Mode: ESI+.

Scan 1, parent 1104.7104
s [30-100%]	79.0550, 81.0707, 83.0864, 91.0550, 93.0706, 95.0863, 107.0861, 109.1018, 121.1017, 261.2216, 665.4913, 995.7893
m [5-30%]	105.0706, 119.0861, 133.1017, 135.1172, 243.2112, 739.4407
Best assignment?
Small ions: 135.1172 C10H15+, 133.1017 C10H13+, 121.1017 C9H13+, 119.0861 C9H11+, 109.1018 C8H13+, 107.0861 C8H11+, 105.0706 C8H9+, 95.0863 C7H11+, 93.0706 C7H9+, 91.0550 C7H7+, 83.0864 C6H11+, 81.0707 C6H9+, 79.0550 C6H7+. Often a marker: 91.0550 (benzyl or tropylium); isomers are possible. Observed at 881 s.

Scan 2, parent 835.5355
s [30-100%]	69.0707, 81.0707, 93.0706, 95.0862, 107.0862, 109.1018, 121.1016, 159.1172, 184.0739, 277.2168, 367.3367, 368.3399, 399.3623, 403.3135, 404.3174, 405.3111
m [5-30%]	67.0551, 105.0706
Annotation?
Small ions: 159.1172 C12H15+, 121.1016 C9H13+, 109.1018 C8H13+, 107.0862 C8H11+, 105.0706 C8H9+, 95.0862 C7H11+, 93.0706 C7H9+, 81.0707 C6H9+, 69.0707 C5H9+, 67.0551 C5H7+. Observed at 881 s.

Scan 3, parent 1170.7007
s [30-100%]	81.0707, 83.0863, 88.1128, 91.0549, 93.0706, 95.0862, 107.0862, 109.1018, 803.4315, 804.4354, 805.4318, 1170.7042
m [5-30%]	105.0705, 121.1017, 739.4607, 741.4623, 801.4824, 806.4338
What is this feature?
Small ions: 121.1017 C9H13+, 109.1018 C8H13+, 107.0862 C8H11+, 105.0705 C8H9+, 95.0862 C7H11+, 93.0706 C7H9+, 91.0549 C7H7+, 88.1128 C5H14N+, 83.0863 C6H11+, 81.0707 C6H9+. Often a marker: 91.0549 (benzyl or tropylium); isomers are possible. Observed at 882 s.

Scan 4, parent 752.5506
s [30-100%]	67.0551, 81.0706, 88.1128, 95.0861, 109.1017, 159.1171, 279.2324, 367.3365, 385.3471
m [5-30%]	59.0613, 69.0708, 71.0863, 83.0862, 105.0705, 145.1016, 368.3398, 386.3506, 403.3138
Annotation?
Small ions: 159.1171 C12H15+, 145.1016 C11H13+, 109.1017 C8H13+, 105.0705 C8H9+, 95.0861 C7H11+, 88.1128 C5H14N+, 83.0862 C6H11+, 81.0706 C6H9+, 71.0863 C5H11+, 69.0708 C5H9+, 67.0551 C5H7+, 59.0613 C2H7N2+. Observed at 882 s.

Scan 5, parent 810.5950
s [30-100%]	184.0738
m [5-30%]	59.0613, 81.0707 [C6H9+], 86.0972 [C5H12N+], 95.0862 [C7H11+], 109.1017 [C8H13+], 125.0003 [C2H6O4P+], 147.1171 [C11H15+], 369.3521 [C27H45+], 370.3555, 810.6041 [C46H85NO8P+ (precursor)]
w [0-5%]	161.1329 [C12H17+]
What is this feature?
Ion C46H85NO8P+, likely [M+H]+ of C46H84NO8P; structure open. Likely class: Glycerophospholipids. Observed at 883 s.

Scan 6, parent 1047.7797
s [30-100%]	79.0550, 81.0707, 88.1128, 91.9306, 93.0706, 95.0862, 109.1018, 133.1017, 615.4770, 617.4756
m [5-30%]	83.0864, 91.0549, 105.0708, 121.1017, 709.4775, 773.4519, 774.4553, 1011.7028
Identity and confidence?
Small ions: 133.1017 C10H13+, 121.1017 C9H13+, 109.1018 C8H13+, 105.0708 C8H9+, 95.0862 C7H11+, 93.0706 C7H9+, 91.0549 C7H7+, 88.1128 C5H14N+, 83.0864 C6H11+, 81.0707 C6H9+, 79.0550 C6H7+. Often a marker: 91.0549 (benzyl or tropylium); isomers are possible. Observed at 883 s.

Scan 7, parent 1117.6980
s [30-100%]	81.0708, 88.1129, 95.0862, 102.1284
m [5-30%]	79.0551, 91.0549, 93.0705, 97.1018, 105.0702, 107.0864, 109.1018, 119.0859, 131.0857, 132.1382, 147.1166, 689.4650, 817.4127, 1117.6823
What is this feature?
Small ions: 132.1382 C7H18NO+, 131.0857 C10H11+, 119.0859 C9H11+, 109.1018 C8H13+, 107.0864 C8H11+, 105.0702 C8H9+, 102.1284 C6H16N+, 97.1018 C7H13+, 95.0862 C7H11+, 93.0705 C7H9+, 91.0549 C7H7+, 88.1129 C5H14N+, 81.0708 C6H9+, 79.0551 C6H7+. Often a marker: 91.0549 (benzyl or tropylium); isomers are possible. Observed at 883 s.

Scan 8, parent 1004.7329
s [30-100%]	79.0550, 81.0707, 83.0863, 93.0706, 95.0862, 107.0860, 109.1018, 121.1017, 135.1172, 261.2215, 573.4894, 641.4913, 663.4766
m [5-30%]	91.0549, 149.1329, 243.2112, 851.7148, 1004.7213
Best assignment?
Small ions: 149.1329 C11H17+, 135.1172 C10H15+, 121.1017 C9H13+, 109.1018 C8H13+, 107.0860 C8H11+, 95.0862 C7H11+, 93.0706 C7H9+, 91.0549 C7H7+, 83.0863 C6H11+, 81.0707 C6H9+, 79.0550 C6H7+. Often a marker: 91.0549 (benzyl or tropylium); isomers are possible. Observed at 884 s.

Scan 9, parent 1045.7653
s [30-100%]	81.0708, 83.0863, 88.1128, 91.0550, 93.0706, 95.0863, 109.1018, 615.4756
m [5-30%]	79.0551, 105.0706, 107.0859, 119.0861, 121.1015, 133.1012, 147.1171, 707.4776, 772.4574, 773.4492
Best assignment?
Small ions: 147.1171 C11H15+, 121.1015 C9H13+, 119.0861 C9H11+, 109.1018 C8H13+, 107.0859 C8H11+, 105.0706 C8H9+, 95.0863 C7H11+, 93.0706 C7H9+, 91.0550 C7H7+, 88.1128 C5H14N+, 83.0863 C6H11+, 81.0708 C6H9+, 79.0551 C6H7+. Often a marker: 91.0550 (benzyl or tropylium); isomers are possible. Observed at 884 s.

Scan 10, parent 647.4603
s [30-100%]	647.4612 [C42H64O3P+ (precursor)]
m [5-30%]	57.0709 [C4H9+], 81.0708 [C6H9+], 95.0863 [C7H11+], 147.1172 [C11H15+], 235.0524 [C12H12O3P+], 262.2535, 264.2693, 291.1154 [C16H20O3P+], 347.1782 [C20H28O3P+], 369.3531 [C27H45+], 441.2928, 630.6195
w [0-5%]	67.0550 [C5H7+], 71.9410, 91.0550 [C7H7+], 189.1648 [C14H21+], 385.2302
Annotation?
Ion C42H64O3P+, likely [M+H]+ of C42H63O3P; structure open. Likely class: Benzene and substituted derivatives. Observed at 884 s.
Structure candidates for C42H63O3P [M+H]+, most likely first: Irgafos 168, CC(C)(C)c1ccc(OP(Oc2ccc(C(C)(C)C)cc2C(C)(C)C)Oc2ccc(C(C)(C)C)cc2C(C)(C)C)c(C(C)(C)C)c1 0.30; tris(3,5-ditert-butylphenyl) phosphite, CC(C)(C)c1cc(OP(Oc2cc(C(C)(C)C)cc(C(C)(C)C)c2)Oc2cc(C(C)(C)C)cc(C(C)(C)C)c2)cc(C(C)(C)C)c1 0.04; tris[2-tert-butyl-4-(2-methylpropyl)phenyl] phosphite, CC(C)Cc1ccc(OP(Oc2ccc(CC(C)C)cc2C(C)(C)C)Oc2ccc(CC(C)C)cc2C(C)(C)C)c(C(C)(C)C)c1 0.03; tris(2,5-ditert-butylphenyl) phosphite, CC(C)(C)c1ccc(C(C)(C)C)c(OP(Oc2cc(C(C)(C)C)ccc2C(C)(C)C)Oc2cc(C(C)(C)C)ccc2C(C)(C)C)c1 0.03; not listed 0.60

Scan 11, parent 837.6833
s [30-100%]	59.0613 [C2H7N2+], 69.0707 [C5H9+], 74.0972 [C4H12N+], 81.0706 [C6H9+], 86.0972 [C5H12N+], 93.0708 [C7H9+], 95.0862 [C7H11+], 109.1019 [C8H13+], 146.9821, 159.1172 [C12H15+], 184.0738, 277.2169, 367.3365, 368.3401, 403.3140, 405.3113, 654.6165, 837.6842 [C47H95N2NaO6P+ (precursor)]
What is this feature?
Ion C47H95N2NaO6P+, likely [M+Na]+ of C47H95N2O6P; structure open. This scan alone may not settle the call. Observed at 885 s.

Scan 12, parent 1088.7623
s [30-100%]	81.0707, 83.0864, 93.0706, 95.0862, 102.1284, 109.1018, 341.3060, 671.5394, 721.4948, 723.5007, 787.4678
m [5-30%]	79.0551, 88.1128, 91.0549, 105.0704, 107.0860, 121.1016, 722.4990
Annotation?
Small ions: 121.1016 C9H13+, 109.1018 C8H13+, 107.0860 C8H11+, 105.0704 C8H9+, 102.1284 C6H16N+, 95.0862 C7H11+, 93.0706 C7H9+, 91.0549 C7H7+, 88.1128 C5H14N+, 83.0864 C6H11+, 81.0707 C6H9+, 79.0551 C6H7+. Often a marker: 91.0549 (benzyl or tropylium); isomers are possible. Observed at 886 s.

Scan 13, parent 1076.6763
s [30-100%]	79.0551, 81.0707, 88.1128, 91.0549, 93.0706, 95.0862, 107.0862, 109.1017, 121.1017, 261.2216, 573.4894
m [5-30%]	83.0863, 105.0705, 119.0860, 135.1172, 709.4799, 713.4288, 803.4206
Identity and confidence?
Small ions: 135.1172 C10H15+, 121.1017 C9H13+, 119.0860 C9H11+, 109.1017 C8H13+, 107.0862 C8H11+, 105.0705 C8H9+, 95.0862 C7H11+, 93.0706 C7H9+, 91.0549 C7H7+, 88.1128 C5H14N+, 83.0863 C6H11+, 81.0707 C6H9+, 79.0551 C6H7+. Often a marker: 91.0549 (benzyl or tropylium); isomers are possible. Observed at 886 s.

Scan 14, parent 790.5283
s [30-100%]	59.0613, 184.0738, 351.2511, 385.3473 [C27H45O+]
m [5-30%]	81.0707 [C6H9+], 86.0972 [C5H12N+], 95.0862 [C7H11+], 109.1017 [C8H13+], 159.1173 [C12H15+], 185.0773, 279.2321 [C18H31O2+], 367.3365 [C27H43+], 368.3406, 386.3515, 717.5814, 753.5574, 754.5609, 755.5644
What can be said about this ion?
Best ion formula, uncertain: C41H77NO11P+. This scan alone may not settle the call. Observed at 886 s.
Structure candidates for C41H77NO11P [M+H]+, most likely first: CCCCCCCCCCCCCCC(=O)OCC(COP(=O)(O)OCC[N+](C)(C)C)OC(=O)CC=CCC1C(O)CC(O)C1C=CC(O)CCCCC 0.05; CCCCCCCCCCCCCCC(=O)OC(COC(=O)CC=CCC1C(O)CC(O)C1C=CC(O)CCCCC)COP(=O)(O)OCC[N+](C)(C)C 0.05; CCCCCCCCCCCCCCCC(=O)OCC(COP(=O)(O)OCC[N+](C)(C)C)OC(=O)CCCCCCCC(C=CC=O)OC1CCCCO1 0.03; not listed 0.87

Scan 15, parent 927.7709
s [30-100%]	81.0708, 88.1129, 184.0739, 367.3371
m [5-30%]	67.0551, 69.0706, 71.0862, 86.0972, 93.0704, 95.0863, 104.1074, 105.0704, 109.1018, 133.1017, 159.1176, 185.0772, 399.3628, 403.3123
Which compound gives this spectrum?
Small ions: 159.1176 C12H15+, 133.1017 C10H13+, 109.1018 C8H13+, 105.0704 C8H9+, 104.1074 C5H14NO+, 95.0863 C7H11+, 93.0704 C7H9+, 88.1129 C5H14N+, 86.0972 C5H12N+, 81.0708 C6H9+, 71.0862 C5H11+, 69.0706 C5H9+, 67.0551 C5H7+. Observed at 887 s.

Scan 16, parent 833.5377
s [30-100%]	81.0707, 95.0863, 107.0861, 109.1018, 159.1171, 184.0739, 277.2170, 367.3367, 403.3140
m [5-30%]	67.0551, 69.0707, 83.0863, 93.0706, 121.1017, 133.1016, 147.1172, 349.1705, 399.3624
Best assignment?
Small ions: 159.1171 C12H15+, 147.1172 C11H15+, 133.1016 C10H13+, 121.1017 C9H13+, 109.1018 C8H13+, 107.0861 C8H11+, 95.0863 C7H11+, 93.0706 C7H9+, 83.0863 C6H11+, 81.0707 C6H9+, 69.0707 C5H9+, 67.0551 C5H7+. Observed at 888 s.

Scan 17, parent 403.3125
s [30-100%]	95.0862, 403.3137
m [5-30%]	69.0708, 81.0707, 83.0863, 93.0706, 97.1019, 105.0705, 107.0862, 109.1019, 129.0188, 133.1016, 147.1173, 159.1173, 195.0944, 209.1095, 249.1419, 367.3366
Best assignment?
Losses from the precursor: HCl to 367.3366. Small ions: 159.1173 C12H15+, 147.1173 C11H15+, 133.1016 C10H13+, 109.1019 C8H13+, 107.0862 C8H11+, 105.0705 C8H9+, 97.1019 C7H13+, 95.0862 C7H11+, 93.0706 C7H9+, 83.0863 C6H11+, 81.0707 C6H9+, 69.0708 C5H9+. Tentative formulas, best first: C28H39N2+ (86% of fragment height). Observed at 888 s.

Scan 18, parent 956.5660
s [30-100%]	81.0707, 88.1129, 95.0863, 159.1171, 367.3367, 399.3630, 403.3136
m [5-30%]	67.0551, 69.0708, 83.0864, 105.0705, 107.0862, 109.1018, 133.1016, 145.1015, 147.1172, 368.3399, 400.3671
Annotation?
Small ions: 147.1172 C11H15+, 145.1015 C11H13+, 133.1016 C10H13+, 109.1018 C8H13+, 107.0862 C8H11+, 105.0705 C8H9+, 95.0863 C7H11+, 88.1129 C5H14N+, 83.0864 C6H11+, 81.0707 C6H9+, 69.0708 C5H9+, 67.0551 C5H7+. Observed at 889 s.

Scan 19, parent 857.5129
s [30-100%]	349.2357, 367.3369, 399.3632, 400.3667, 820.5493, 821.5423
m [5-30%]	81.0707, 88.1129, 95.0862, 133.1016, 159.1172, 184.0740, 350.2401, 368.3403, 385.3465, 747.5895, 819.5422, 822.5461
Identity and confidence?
Losses from the precursor: HCl to 821.5423. Small ions: 159.1172 C12H15+, 133.1016 C10H13+, 95.0862 C7H11+, 88.1129 C5H14N+, 81.0707 C6H9+. Observed at 889 s.

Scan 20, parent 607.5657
s [30-100%]	57.0708 [C4H9+], 71.0864 [C5H11+], 95.0862 [C7H11+], 607.5673 [C39H75O4+ (precursor)]
m [5-30%]	67.0551 [C5H7+], 69.0707 [C5H9+], 81.0707 [C6H9+], 83.0863 [C6H11+], 85.1020 [C6H13+], 97.1019 [C7H13+], 109.1018 [C8H13+], 111.1174 [C8H15+], 123.1173 [C9H15+]
w [0-5%]	55.0552 [C4H7+], 91.9272, 91.9337, 137.1329 [C10H17+], 267.2680 [C18H35O+]
Best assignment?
Ion C39H75O4+, likely [M+H-H2O]+ of C39H76O5; structure open. Observed at 889 s.

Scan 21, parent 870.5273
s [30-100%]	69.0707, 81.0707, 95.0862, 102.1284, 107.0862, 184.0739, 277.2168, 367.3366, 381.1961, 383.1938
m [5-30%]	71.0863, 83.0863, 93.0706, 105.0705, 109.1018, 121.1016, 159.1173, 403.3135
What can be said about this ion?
Small ions: 159.1173 C12H15+, 121.1016 C9H13+, 109.1018 C8H13+, 107.0862 C8H11+, 105.0705 C8H9+, 102.1284 C6H16N+, 95.0862 C7H11+, 93.0706 C7H9+, 83.0863 C6H11+, 81.0707 C6H9+, 71.0863 C5H11+, 69.0707 C5H9+. Observed at 889 s.

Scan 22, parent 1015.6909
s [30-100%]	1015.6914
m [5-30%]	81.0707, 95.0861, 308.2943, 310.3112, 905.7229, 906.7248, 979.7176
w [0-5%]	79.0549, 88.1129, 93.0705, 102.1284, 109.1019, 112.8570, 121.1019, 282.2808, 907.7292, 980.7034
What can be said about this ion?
Losses from the precursor: HCl to 979.7176. Small ions: 121.1019 C9H13+, 109.1019 C8H13+, 102.1284 C6H16N+, 95.0861 C7H11+, 93.0705 C7H9+, 88.1129 C5H14N+, 81.0707 C6H9+, 79.0549 C6H7+. Observed at 890 s.

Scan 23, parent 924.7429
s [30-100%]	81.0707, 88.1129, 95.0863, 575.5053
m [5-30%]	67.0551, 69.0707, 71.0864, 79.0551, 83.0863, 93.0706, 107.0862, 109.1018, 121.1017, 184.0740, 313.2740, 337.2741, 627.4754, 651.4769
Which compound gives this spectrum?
Small ions: 121.1017 C9H13+, 109.1018 C8H13+, 107.0862 C8H11+, 95.0863 C7H11+, 93.0706 C7H9+, 88.1129 C5H14N+, 83.0863 C6H11+, 81.0707 C6H9+, 79.0551 C6H7+, 71.0864 C5H11+, 69.0707 C5H9+, 67.0551 C5H7+. Observed at 891 s.

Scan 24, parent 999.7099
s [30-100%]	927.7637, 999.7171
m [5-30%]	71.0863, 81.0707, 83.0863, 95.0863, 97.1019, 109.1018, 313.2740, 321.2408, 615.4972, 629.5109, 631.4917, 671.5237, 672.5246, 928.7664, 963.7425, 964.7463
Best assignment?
Losses from the precursor: HCl to 963.7425. Small ions: 109.1018 C8H13+, 97.1019 C7H13+, 95.0863 C7H11+, 83.0863 C6H11+, 81.0707 C6H9+, 71.0863 C5H11+. Observed at 892 s.

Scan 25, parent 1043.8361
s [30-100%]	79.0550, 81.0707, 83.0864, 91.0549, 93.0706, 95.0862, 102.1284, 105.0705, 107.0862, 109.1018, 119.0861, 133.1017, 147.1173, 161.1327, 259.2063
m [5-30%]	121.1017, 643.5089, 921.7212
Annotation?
Small ions: 147.1173 C11H15+, 133.1017 C10H13+, 121.1017 C9H13+, 119.0861 C9H11+, 109.1018 C8H13+, 107.0862 C8H11+, 105.0705 C8H9+, 102.1284 C6H16N+, 95.0862 C7H11+, 93.0706 C7H9+, 91.0549 C7H7+, 83.0864 C6H11+, 81.0707 C6H9+, 79.0550 C6H7+. Often a marker: 91.0549 (benzyl or tropylium); isomers are possible. Observed at 892 s.

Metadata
Organism: Homo sapiens
MS platform: Q-Exactive
Preparation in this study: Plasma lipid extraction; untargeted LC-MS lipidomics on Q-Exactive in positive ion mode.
Sample metadata: clinical group: early-stage lung cancer; material: plasma; method: positive mode LC-MS, Q-Exactive
Study: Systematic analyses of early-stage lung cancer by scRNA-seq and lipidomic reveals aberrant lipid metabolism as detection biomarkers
